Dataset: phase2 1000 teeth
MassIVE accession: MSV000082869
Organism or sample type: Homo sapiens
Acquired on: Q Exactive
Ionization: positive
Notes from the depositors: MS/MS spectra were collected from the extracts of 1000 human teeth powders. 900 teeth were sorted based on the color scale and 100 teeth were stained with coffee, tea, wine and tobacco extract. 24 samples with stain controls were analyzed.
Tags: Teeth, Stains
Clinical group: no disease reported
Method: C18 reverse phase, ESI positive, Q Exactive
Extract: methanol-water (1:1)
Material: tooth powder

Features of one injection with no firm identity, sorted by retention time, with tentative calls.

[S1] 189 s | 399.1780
399.1779   100 = C21H28NaO6+ precursor, 113.0598   19 = C6H9O2+, 129.0547   15 = C6H9O3+, 255.1701   9, 253.1546   7, 127.0755   6 = C7H11O2+, 87.0442   4 = C4H7O2+, 88.0395   3, 171.0652   3 = C8H11O4+, 312.1137   2, 313.1740   2, 168.1383   2, 283.1973   2, 297.1802   2, 327.1904   2, 86.0240   2, 227.1755   2, 83.0857   1 = C6H11+, 99.0440   1 = C5H7O2+, 251.1446   1 = C18H19O+ loss of C3H9NaO5, 125.1324   1 = C9H17+, 341.2443   1
What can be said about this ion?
Tentative composition C21H28NaO6+. Estimated probability 0.59.

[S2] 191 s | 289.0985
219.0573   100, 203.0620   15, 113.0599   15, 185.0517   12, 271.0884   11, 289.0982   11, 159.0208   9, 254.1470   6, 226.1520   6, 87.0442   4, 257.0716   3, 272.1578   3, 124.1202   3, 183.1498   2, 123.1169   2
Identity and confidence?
Losses from the precursor: H2O to 271.0884. Candidate ion formulas, none certain: C15H14FN2O3+, score 0.73; C16H18O3P+, score 0.24. If right, neutral C15H13FN2O3, [M+H]+. Assuming C15H14FN2O3+: fragments: 271.0884 C15H12FN2O2+, 219.0573 C11H8FN2O2+, 203.0620 C11H8FN2O+, 185.0517 C11H6FN2+, 159.0208 C5H4FN2O3+, 113.0599 C6H9O2+, 87.0442 C4H7O2+.

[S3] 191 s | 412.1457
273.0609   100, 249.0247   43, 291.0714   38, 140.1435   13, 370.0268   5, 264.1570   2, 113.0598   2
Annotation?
By mass alone: 140.1435 C9H18N+.

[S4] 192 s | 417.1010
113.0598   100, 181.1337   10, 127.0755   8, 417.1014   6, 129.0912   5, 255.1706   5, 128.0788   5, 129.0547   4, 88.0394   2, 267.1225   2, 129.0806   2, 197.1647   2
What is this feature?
By mass alone: 129.0912 C7H13O2+, 127.0755 C7H11O2+, 113.0598 C6H9O2+.

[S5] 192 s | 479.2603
255.1705   100 = C13H23N2O3+, 189.0759   80 = C8H13O5+, 317.2072   61 = C15H29N2O5+ loss of C6H10O5, 171.0653   60 = C8H11O4+, 273.1808   42 = C13H25N2O4+, 168.1385   35 = C10H18NO+, 88.0394   19 = C3H6NO2+, 229.1913   9 = C12H25N2O2+, 117.0547   9 = C5H9O3+, 185.1650   7 = C10H21N2O+, 98.0965   7 = C6H12N+, 212.1646   6 = C12H22NO2+, 111.0441   5 = C6H7O2+, 289.0958   5, 112.0758   4, 271.0861   4, 107.0703   4, 126.0914   3, 229.1556   3, 211.1446   3, 142.1593   2, 461.2504   2
What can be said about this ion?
Ion C21H39N2O10+, likely [M+H]+ of C21H38N2O10; structure open. Estimated probability 0.79.

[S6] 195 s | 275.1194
203.0620   100, 185.0515   77, 275.1194   20 = C16H20O2P+ precursor, 183.0360   11, 143.0257   9 = C6H8O2P+ loss of C10H12
Which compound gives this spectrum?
Ion C16H20O2P+, likely [M+H]+ of C16H19O2P; structure open. Class: Benzene and substituted derivatives. Estimated probability 0.73.
Possible structures for C16H19O2P [M+H]+ (probability): 1-diphenylphosphoryl-2-methylpropan-1-ol, CC(C)C(O)P(=O)(c1ccccc1)c1ccccc1 0.15; [1-ethoxyethyl(phenyl)phosphoryl]benzene, CCOC(C)P(=O)(c1ccccc1)c1ccccc1 0.13; other 0.72

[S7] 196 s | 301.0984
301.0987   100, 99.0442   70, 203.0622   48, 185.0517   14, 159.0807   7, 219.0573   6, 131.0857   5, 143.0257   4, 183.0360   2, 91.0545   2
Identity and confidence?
Candidate ion formulas, none certain: C16H14FN2O3+, score 0.75. If right, neutral C16H13FN2O3, [M+H]+. Assuming C16H14FN2O3+: peaks explained: 219.0573 C11H8FN2O2+, 203.0622 C11H8FN2O+, 185.0517 C11H6FN2+, 159.0807 C11H11O+, 143.0257 C5H4FN2O2+, 131.0857 C10H11+, 99.0442 C5H7O2+.

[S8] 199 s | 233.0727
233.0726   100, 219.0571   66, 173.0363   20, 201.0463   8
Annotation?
Reads as calcium adduct ion (CaC11H15NO2+). Estimated probability 0.71.
